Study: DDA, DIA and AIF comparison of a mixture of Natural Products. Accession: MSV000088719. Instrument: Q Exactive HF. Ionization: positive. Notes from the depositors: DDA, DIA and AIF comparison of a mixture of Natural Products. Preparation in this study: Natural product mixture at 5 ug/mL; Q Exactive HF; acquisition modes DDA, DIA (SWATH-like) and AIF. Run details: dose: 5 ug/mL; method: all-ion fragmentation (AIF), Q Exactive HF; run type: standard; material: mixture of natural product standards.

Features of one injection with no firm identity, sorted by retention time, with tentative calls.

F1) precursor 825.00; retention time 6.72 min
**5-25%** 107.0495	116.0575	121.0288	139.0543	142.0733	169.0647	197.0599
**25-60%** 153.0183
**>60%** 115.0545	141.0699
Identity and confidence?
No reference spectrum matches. Formula: undetermined. Low-mass fragments fit 141.0699 C11H9+, 115.0545 C9H7+, 107.0495 C7H7O+.

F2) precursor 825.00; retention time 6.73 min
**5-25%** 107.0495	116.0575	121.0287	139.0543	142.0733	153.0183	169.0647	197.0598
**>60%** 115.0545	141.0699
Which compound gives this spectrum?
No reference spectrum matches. Formula: undetermined. Low-mass fragments fit 141.0699 C11H9+, 115.0545 C9H7+, 107.0495 C7H7O+.

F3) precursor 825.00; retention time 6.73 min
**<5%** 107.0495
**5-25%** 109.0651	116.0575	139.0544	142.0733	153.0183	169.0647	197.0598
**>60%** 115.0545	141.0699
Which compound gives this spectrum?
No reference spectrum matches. Formula: undetermined. Low-mass fragments fit 141.0699 C11H9+, 115.0545 C9H7+, 109.0651 C7H9O+.

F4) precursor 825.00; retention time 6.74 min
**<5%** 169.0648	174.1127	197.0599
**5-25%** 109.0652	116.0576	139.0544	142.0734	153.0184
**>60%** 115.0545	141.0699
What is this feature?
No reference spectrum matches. Formula: undetermined. Low-mass fragments fit 141.0699 C11H9+, 115.0545 C9H7+, 109.0652 C7H9O+.

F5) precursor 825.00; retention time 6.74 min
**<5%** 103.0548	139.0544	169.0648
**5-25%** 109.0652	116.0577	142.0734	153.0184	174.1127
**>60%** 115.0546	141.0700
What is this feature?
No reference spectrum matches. Formula: undetermined. Low-mass fragments fit 174.1127 C8H16NO3+, 141.0700 C11H9+, 115.0546 C9H7+, 109.0652 C7H9O+.

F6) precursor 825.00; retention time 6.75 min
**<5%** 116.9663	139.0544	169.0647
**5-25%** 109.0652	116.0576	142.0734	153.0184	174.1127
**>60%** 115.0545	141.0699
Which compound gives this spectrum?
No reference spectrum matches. Formula: undetermined. Low-mass fragments fit 174.1127 C8H16NO3+, 141.0699 C11H9+, 115.0545 C9H7+, 109.0652 C7H9O+.

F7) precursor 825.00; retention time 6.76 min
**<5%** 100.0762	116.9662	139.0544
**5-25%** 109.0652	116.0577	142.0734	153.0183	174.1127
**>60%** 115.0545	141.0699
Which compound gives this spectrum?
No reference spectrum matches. Formula: undetermined. Low-mass fragments fit 174.1127 C8H16NO3+, 141.0699 C11H9+, 115.0545 C9H7+, 109.0652 C7H9O+.

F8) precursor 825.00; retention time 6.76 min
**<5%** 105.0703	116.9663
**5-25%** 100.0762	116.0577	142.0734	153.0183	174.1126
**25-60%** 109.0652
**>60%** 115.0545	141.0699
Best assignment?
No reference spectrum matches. Formula: undetermined. Low-mass fragments fit 174.1126 C8H16NO3+, 141.0699 C11H9+, 115.0545 C9H7+, 109.0652 C7H9O+, 100.0762 C5H10NO+.

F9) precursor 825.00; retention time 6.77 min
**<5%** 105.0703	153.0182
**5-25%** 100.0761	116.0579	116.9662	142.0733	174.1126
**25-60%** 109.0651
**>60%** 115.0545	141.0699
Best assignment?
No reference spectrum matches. Formula: undetermined. Low-mass fragments fit 174.1126 C8H16NO3+, 141.0699 C11H9+, 115.0545 C9H7+, 109.0651 C7H9O+, 100.0761 C5H10NO+.

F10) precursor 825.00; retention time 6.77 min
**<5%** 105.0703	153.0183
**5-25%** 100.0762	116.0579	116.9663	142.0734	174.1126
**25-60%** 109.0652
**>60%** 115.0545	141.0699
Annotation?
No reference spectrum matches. Formula: undetermined. Low-mass fragments fit 174.1126 C8H16NO3+, 141.0699 C11H9+, 115.0545 C9H7+, 109.0652 C7H9O+, 100.0762 C5H10NO+.

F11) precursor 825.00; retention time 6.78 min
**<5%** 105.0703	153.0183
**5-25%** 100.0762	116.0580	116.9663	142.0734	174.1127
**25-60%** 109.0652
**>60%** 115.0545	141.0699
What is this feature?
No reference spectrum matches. Formula: undetermined. Low-mass fragments fit 174.1127 C8H16NO3+, 141.0699 C11H9+, 115.0545 C9H7+, 109.0652 C7H9O+, 100.0762 C5H10NO+.

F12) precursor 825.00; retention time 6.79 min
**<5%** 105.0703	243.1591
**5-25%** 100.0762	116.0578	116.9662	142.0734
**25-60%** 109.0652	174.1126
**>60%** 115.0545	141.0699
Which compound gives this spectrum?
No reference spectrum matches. Formula: undetermined. Low-mass fragments fit 174.1126 C8H16NO3+, 141.0699 C11H9+, 115.0545 C9H7+, 109.0652 C7H9O+, 100.0762 C5H10NO+.

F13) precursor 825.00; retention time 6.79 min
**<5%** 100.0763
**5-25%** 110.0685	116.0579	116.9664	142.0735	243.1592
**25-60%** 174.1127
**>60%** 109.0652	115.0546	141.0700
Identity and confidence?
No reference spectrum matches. Formula: undetermined. Low-mass fragments fit 174.1127 C8H16NO3+, 141.0700 C11H9+, 115.0546 C9H7+, 109.0652 C7H9O+.

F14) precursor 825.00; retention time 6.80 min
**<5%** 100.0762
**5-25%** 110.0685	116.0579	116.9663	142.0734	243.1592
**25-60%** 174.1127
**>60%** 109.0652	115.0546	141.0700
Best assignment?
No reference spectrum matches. Formula: undetermined. Low-mass fragments fit 174.1127 C8H16NO3+, 141.0700 C11H9+, 115.0546 C9H7+, 109.0652 C7H9O+.

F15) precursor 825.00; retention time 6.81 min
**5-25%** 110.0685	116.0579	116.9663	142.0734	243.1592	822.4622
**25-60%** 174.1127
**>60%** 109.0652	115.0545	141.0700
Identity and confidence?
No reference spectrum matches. Formula: undetermined. Low-mass fragments fit 174.1127 C8H16NO3+, 141.0700 C11H9+, 115.0545 C9H7+, 109.0652 C7H9O+.
